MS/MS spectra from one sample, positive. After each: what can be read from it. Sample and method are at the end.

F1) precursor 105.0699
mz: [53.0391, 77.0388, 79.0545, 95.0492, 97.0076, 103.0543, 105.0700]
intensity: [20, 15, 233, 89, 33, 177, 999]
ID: Composition C8H9+; not identified further. It comes off at 0.6 min.

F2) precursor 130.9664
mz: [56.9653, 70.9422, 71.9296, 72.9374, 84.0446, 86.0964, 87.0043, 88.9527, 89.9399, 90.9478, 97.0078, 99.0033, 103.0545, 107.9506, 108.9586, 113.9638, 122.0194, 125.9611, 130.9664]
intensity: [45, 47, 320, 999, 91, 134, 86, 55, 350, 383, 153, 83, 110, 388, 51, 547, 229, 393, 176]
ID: Likely iron adduct ion: FeC2H5NO2+. (p = 0.97). It comes off at 0.6 min.

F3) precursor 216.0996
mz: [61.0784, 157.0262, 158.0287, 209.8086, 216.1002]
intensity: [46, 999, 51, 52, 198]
annotation: [null, "C8H6NaO2+", null, null, "C11H15NNaO2+ precursor"]
ID: Tentative composition C11H15NNaO2+. (p = 0.76). It comes off at 0.6 min.

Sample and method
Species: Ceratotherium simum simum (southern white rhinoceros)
Mass spectrometer: Q Exactive
Extract: methanol-water (1:1)
Material: feces
Method: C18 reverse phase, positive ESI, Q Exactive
Sex: male
Health: healthy
Data set: SD Zoo - Rhino fecal samples 2019
Accession: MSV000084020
